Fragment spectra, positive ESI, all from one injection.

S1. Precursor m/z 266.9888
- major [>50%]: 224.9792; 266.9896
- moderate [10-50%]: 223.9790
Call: Likely inorganic or metal-containing ion. RT 80.7 min.

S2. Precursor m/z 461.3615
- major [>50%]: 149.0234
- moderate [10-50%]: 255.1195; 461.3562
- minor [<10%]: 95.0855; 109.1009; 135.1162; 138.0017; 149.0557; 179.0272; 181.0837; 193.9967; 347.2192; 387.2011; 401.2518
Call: Likely formula C29H48O4 ([M+H]+, ion C29H49O4+). A better scan would help confirm this. RT 80.7 min.
Peak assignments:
  95.0855 C7H11+
  109.1009 C8H13+
  135.1162 C10H15+
  149.0234 C8H5O3+
Possible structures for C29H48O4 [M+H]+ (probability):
  1-O-decyl 2-O-undecyl benzene-1,2-dicarboxylate, CCCCCCCCCCCOC(=O)c1ccccc1C(=O)OCCCCCCCCCC: 0.12
  2-henicosoxycarbonylbenzoic acid, CCCCCCCCCCCCCCCCCCCCCOC(=O)c1ccccc1C(=O)O: 0.04
  1-O-octyl 2-O-tridecyl benzene-1,2-dicarboxylate, CCCCCCCCCCCCCOC(=O)c1ccccc1C(=O)OCCCCCCCC: 0.03
  something else: 0.81

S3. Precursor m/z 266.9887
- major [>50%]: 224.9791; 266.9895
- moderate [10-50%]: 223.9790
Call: Likely inorganic or metal-containing ion. RT 79.5 min.

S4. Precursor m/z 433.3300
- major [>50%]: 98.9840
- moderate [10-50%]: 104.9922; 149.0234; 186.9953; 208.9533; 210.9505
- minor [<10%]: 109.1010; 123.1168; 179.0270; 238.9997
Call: Tentative composition C27H45O4+. A better scan would help confirm this. Much of the strong signal is not assigned to this ion. RT 82.0 min.

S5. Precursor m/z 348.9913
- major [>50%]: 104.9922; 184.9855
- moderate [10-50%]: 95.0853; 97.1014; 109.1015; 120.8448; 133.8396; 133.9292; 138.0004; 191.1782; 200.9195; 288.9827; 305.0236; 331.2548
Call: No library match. Formula: undetermined. Fragments with one fitting formula: 109.1015 C8H13+, 97.1014 C7H13+, 95.0853 C7H11+. RT 79.2 min.

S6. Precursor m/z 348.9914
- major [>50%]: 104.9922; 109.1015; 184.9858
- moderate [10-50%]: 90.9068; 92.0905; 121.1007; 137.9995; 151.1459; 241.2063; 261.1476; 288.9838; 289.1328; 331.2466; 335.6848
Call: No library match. Formula: undetermined. Fragments with one fitting formula: 121.1007 C9H13+, 109.1015 C8H13+. RT 81.5 min.

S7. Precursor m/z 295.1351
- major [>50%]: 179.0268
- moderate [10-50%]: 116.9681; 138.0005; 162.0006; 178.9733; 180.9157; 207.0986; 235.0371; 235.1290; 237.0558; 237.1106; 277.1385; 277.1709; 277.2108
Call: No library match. Formula: undetermined. RT 81.6 min.

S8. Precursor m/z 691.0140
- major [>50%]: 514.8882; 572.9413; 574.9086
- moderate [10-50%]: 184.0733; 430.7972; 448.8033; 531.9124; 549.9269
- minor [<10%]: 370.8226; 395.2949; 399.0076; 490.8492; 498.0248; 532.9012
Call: Likely inorganic or metal-containing ion. RT 79.8 min.

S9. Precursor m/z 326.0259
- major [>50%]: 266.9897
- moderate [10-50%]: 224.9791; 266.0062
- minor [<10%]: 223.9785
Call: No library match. Formula candidates: C12H12N3O4S2+ (81% of fragment height). Precursor loses C2H4O2 to 266.0062. RT 81.1 min.

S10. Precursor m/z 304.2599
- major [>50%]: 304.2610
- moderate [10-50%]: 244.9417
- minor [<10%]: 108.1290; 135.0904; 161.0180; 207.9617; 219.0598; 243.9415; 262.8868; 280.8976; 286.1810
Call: The ion is C18H35NNaO+. This ion alone may not settle the call. RT 79.2 min.

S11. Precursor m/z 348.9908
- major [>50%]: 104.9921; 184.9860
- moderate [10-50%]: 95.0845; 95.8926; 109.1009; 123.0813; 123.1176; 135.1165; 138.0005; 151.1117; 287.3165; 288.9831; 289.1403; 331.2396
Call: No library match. Formula: undetermined. Fragments with one fitting formula: 135.1165 C10H15+, 123.1176 C9H15+, 109.1009 C8H13+. RT 80.3 min.

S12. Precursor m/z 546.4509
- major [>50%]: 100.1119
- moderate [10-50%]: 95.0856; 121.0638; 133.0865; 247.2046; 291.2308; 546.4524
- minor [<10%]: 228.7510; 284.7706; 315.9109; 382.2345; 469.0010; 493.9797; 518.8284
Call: Tentative composition C34H60NO4+. RT 79.9 min.
Peak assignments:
  95.0856 C7H11+
  100.1119 C6H14N+
  247.2046 C17H27O+
  291.2308 C19H31O2+
  546.4524 precursor
Possible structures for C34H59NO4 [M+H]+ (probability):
  CC(CO)CCCC(C)C1C(O)CC2C3CC=C4CC(OC(=O)C(C(C)C)N(C)C)CCC4(C)C3CCC21C: 0.11
  something else: 0.89

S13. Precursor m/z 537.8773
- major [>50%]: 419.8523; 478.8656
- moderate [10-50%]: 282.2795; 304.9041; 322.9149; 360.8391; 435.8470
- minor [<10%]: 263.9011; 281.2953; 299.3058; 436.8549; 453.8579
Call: Likely inorganic or metal-containing ion. RT 80.5 min.

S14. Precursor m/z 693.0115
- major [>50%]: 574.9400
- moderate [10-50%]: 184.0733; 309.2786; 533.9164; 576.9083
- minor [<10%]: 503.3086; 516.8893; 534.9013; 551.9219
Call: Likely inorganic or metal-containing ion. RT 81.5 min.

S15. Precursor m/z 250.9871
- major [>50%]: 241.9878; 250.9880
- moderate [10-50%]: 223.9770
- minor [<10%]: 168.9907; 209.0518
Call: Likely inorganic or metal-containing ion. RT 79.8 min.

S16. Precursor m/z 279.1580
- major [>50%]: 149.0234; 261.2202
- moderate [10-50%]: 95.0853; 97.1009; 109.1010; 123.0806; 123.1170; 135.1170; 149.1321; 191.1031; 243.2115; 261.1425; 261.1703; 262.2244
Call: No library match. Formula: undetermined. Fragments with one fitting formula: 149.1321 C11H17+, 135.1170 C10H15+, 123.1170 C9H15+, 123.0806 C8H11O+, 109.1010 C8H13+, 97.1009 C7H13+, 95.0853 C7H11+. RT 82.6 min.

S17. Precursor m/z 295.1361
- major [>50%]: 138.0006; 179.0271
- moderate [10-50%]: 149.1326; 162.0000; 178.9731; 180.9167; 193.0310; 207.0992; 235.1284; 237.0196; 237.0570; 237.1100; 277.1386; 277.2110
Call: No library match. Formula: undetermined. Fragments with one fitting formula: 149.1326 C11H17+. RT 79.4 min.

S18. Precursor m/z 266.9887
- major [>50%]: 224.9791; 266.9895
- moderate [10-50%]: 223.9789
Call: Likely inorganic or metal-containing ion. RT 81.8 min.

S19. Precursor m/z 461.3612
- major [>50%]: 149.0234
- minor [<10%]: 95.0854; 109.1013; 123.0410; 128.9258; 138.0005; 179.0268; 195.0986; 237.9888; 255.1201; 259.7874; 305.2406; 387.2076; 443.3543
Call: Tentative composition C29H49O4+. A better scan would help confirm this. RT 81.8 min.
Peak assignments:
  95.0854 C7H11+
  109.1013 C8H13+
  149.0234 C8H5O3+

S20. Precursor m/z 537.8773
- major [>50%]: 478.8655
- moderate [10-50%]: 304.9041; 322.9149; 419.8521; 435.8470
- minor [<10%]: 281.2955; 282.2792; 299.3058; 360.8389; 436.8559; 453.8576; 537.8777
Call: Likely inorganic or metal-containing ion. RT 79.4 min.

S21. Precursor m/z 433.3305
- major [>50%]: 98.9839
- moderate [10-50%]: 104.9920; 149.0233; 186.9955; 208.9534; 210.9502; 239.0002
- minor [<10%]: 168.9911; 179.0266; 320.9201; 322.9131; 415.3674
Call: Tentative composition C27H45O4+. A better scan would help confirm this. Much of the strong signal is not assigned to this ion. RT 80.9 min.

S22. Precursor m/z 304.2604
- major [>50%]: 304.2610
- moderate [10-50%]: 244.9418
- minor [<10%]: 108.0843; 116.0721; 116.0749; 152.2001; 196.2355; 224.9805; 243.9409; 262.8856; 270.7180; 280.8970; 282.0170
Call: The ion is C18H35NNaO+. This ion alone may not settle the call. RT 82.6 min.

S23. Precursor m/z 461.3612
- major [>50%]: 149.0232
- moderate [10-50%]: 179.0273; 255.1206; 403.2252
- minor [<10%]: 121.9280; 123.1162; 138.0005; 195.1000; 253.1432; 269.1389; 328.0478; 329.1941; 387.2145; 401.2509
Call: Tentative composition C29H49O4+. RT 79.6 min.
Peak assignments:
  123.1162 C9H15+
  149.0232 C8H5O3+
  253.1432 C14H21O4+
Possible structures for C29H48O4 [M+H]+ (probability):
  1-O-decyl 2-O-undecyl benzene-1,2-dicarboxylate, CCCCCCCCCCCOC(=O)c1ccccc1C(=O)OCCCCCCCCCC: 0.11
  2-henicosoxycarbonylbenzoic acid, CCCCCCCCCCCCCCCCCCCCCOC(=O)c1ccccc1C(=O)O: 0.04
  something else: 0.85

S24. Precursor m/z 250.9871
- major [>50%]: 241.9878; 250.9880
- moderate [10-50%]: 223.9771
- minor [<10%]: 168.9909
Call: Likely inorganic or metal-containing ion. RT 82.1 min.

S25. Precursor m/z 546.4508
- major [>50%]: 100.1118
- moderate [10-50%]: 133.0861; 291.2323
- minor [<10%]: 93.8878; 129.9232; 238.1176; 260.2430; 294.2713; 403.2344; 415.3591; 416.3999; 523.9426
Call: The ion is C34H60NO4+. A better scan would help confirm this. RT 81.0 min.
Peak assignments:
  100.1118 C6H14N+
  291.2323 C19H31O2+
  415.3591 C28H47O2+

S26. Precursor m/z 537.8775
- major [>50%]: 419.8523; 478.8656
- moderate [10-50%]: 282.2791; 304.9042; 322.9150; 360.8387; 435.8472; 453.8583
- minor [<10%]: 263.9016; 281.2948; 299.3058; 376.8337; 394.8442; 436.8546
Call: Likely inorganic or metal-containing ion. RT 81.6 min.

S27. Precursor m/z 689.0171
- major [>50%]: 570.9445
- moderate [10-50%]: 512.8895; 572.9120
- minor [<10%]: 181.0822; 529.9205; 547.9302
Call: Likely inorganic or metal-containing ion. RT 79.6 min.

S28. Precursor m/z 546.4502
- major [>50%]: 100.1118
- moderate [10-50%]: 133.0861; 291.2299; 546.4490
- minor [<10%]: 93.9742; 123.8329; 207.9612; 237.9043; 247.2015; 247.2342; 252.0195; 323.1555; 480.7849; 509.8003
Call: Tentative composition C34H60NO4+. A better scan would help confirm this. RT 82.1 min.
Peak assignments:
  100.1118 C6H14N+
  546.4490 precursor

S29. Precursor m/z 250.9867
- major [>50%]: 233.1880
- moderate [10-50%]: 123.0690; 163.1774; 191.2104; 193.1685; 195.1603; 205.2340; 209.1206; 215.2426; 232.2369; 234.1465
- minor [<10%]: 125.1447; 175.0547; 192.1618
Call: Likely inorganic or metal-containing ion. A better scan would help confirm this. RT 81.0 min.

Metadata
Species: Homo sapiens
Mass spectrometer: LTQ Orbitrap Velos
Run details: time: 18 hours; method: lipidomics, positive mode; treatment: MERS-CoV expressing RFP infection; material: Calu-3 2B4 cells
Project: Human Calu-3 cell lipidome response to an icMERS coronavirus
